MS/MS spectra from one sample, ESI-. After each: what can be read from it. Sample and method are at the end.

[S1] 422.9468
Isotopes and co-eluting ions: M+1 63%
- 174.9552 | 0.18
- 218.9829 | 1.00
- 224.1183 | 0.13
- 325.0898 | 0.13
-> Reads as inorganic or metal-containing ion. It comes off at 94 s. Energy setting: 25.

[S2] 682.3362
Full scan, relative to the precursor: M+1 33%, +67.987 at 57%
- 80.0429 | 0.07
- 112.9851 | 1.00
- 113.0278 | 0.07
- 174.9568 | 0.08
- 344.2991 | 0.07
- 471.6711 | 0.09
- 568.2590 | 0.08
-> Ion formula probably C32H54NNaO11P-. This ion alone may not settle the call. It comes off at 95 s. Energy setting: 25.
Assigned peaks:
- 112.9851: C2H2NaO4-

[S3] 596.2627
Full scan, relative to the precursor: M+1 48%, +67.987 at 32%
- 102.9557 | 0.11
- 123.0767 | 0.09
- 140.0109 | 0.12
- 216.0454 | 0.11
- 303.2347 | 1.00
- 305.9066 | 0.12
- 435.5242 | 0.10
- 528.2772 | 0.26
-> Ion formula probably C27H44NNaO10P-. This ion alone may not settle the call. It comes off at 96 s. Energy setting: 25.
Assigned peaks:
- 303.2347: C20H31O2-

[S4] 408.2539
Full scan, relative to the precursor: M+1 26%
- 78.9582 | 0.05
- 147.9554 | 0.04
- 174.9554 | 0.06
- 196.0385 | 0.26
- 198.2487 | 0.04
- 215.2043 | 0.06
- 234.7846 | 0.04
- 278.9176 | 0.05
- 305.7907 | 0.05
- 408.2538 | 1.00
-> Candidate ion formulas, none certain: C19H39NO6P-, score 0.27. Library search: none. It comes off at 99 s. Energy setting: 25.

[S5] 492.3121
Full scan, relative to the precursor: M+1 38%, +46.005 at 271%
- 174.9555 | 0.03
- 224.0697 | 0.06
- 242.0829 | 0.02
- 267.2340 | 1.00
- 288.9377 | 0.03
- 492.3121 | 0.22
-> Likely formula C24H48NO7P ([M-H]-, ion C24H47NO7P-). Class: Glycerophospholipids. It comes off at 100 s. Energy setting: 25.
Assigned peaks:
- 224.0697: C7H15NO5P-
- 267.2340: C17H31O2-
- 492.3121: precursor
Candidates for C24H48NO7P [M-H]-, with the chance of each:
- CCCCCCCC=CCCCCCCCC(=O)OCC(O)COP(=O)(O)OCCN(C)C (in silico): 10%
- CCCCCCC1CC1CCCCCCCC(=O)OCC(O)COP(=O)(O)OCCN(C)C (in silico): 5%
- other: 85%

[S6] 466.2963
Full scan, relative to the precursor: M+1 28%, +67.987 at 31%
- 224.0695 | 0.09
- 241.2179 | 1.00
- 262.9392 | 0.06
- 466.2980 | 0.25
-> Ion formula probably C22H45NO7P-. It comes off at 100 s. Energy setting: 25.
Assigned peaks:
- 224.0695: C7H15NO5P-
- 241.2179: C15H29O2-
- 466.2980: precursor

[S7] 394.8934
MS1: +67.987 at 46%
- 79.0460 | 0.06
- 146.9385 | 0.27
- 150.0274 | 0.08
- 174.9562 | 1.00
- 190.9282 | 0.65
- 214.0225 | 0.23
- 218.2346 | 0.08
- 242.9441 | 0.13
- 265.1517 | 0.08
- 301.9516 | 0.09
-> Reads as inorganic or metal-containing ion. It comes off at 101 s. Energy setting: 25.

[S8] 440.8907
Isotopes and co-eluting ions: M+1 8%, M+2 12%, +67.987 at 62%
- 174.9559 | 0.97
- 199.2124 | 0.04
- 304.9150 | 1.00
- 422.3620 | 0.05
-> Reads as inorganic or metal-containing ion. It comes off at 101 s. Energy setting: 25.

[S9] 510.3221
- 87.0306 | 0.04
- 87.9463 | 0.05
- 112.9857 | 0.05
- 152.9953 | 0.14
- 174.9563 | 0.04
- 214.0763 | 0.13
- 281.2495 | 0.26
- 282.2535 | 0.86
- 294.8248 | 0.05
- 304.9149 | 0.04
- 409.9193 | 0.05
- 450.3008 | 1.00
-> A weak lead: LPC O-15:1, C23H48NO6P, [M+HCOO]-. The spectrum may be mixed. It comes off at 102 s. Energy setting: 25.
Assigned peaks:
- 152.9953: C3H6O5P-
- 214.0763: C10H15O3P-•
- 281.2495: C18H33O2-
- 450.3008: C22H45NO6P-

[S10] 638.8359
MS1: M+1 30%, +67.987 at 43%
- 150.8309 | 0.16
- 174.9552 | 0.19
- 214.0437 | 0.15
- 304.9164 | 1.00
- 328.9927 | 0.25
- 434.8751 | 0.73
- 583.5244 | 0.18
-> Reads as inorganic or metal-containing ion. It comes off at 102 s. Energy setting: 25.

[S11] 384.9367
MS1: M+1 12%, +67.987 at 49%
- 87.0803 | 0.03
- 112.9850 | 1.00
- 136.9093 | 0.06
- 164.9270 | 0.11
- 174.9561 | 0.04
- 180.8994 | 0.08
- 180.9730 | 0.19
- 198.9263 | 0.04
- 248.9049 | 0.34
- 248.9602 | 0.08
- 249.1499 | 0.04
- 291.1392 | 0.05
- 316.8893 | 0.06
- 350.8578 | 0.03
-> Reads as inorganic or metal-containing ion. It comes off at 103 s. Energy setting: 25.

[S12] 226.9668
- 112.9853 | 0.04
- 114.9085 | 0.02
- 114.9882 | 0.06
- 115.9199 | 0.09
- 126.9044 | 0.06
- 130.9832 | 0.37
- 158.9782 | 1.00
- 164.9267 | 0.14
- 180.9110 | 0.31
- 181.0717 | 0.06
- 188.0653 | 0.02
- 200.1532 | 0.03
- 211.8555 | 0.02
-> Reads as inorganic or metal-containing ion. The spectrum may be mixed. It comes off at 103 s. Energy setting: 25.

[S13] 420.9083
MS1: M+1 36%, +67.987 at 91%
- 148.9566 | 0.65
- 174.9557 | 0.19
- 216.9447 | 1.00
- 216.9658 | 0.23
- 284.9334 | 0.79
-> Reads as inorganic or metal-containing ion. It comes off at 103 s. Energy setting: 25.

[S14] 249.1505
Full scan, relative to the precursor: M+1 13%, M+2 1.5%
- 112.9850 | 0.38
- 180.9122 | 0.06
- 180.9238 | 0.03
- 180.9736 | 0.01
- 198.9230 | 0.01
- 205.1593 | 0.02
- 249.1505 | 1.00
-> Ion formula probably C15H21O3-. The call may need more than this one scan. It comes off at 103 s. Energy setting: 25.

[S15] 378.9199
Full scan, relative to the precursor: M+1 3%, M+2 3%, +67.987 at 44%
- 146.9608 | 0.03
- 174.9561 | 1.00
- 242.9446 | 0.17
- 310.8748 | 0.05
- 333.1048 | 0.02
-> Reads as inorganic or metal-containing ion. It comes off at 103 s. Energy setting: 25.

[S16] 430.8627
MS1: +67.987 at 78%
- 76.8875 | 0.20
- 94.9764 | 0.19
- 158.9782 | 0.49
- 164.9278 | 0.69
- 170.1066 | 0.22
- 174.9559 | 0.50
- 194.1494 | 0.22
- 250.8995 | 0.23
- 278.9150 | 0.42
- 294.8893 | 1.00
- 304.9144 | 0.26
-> Reads as inorganic or metal-containing ion. It comes off at 104 s. Energy setting: 25.

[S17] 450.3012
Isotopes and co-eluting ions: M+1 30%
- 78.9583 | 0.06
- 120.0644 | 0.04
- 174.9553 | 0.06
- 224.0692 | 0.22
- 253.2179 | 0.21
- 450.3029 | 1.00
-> Candidate ion formulas, none certain: C22H45NO6P-, score 0.36. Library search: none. It comes off at 104 s. Energy setting: 25.

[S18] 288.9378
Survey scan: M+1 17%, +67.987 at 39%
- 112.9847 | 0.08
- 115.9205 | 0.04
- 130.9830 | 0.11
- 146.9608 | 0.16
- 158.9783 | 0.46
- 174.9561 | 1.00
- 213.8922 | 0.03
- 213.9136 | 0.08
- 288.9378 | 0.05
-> Reads as inorganic or metal-containing ion. It comes off at 105 s. Energy setting: 25.

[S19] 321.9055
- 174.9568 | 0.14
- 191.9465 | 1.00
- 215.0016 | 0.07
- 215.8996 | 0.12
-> Reads as inorganic or metal-containing ion. This scan alone may not settle the call. It comes off at 105 s. Energy setting: 25.

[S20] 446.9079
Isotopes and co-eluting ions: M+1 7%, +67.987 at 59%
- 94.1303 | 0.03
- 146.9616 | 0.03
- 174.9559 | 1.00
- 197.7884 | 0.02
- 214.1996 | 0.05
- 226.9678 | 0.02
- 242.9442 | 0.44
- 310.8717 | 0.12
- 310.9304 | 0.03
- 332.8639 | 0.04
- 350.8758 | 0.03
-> Reads as inorganic or metal-containing ion. It comes off at 106 s. Energy setting: 25.

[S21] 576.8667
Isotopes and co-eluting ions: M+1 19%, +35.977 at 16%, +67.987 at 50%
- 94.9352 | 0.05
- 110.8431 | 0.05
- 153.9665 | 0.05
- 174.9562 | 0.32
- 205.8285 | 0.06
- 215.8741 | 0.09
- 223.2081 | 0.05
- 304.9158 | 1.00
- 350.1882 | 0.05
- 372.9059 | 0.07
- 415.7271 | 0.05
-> Reads as inorganic or metal-containing ion. It comes off at 106 s. Energy setting: 25.

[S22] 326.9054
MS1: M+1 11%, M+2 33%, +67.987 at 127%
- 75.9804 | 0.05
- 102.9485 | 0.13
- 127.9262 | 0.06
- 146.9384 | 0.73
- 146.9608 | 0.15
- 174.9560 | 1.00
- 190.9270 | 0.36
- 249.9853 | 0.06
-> Reads as inorganic or metal-containing ion. It comes off at 106 s. Energy setting: 25.

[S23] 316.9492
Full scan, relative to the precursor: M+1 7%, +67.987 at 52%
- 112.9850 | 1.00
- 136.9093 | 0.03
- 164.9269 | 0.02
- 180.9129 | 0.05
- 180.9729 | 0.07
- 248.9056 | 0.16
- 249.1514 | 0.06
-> Reads as inorganic or metal-containing ion. It comes off at 107 s. Energy setting: 25.

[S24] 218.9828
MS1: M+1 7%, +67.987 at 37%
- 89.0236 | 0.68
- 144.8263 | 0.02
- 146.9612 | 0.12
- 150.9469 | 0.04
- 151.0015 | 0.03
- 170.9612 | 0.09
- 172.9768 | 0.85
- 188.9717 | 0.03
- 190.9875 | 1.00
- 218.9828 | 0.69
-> Reads as inorganic or metal-containing ion. It comes off at 107 s. Energy setting: 25.

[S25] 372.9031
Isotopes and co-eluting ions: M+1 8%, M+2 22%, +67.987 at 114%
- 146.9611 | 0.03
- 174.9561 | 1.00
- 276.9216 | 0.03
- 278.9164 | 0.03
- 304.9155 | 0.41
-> Reads as inorganic or metal-containing ion. It comes off at 107 s. Energy setting: 25.

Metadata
Organism or sample type: Homo sapiens
Instrument: ABI Sciex 6600 TripleTOF
Study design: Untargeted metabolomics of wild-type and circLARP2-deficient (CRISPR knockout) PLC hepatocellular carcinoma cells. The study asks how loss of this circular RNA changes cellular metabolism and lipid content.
Material: Cultured cells
Genotype: wild type
Strain: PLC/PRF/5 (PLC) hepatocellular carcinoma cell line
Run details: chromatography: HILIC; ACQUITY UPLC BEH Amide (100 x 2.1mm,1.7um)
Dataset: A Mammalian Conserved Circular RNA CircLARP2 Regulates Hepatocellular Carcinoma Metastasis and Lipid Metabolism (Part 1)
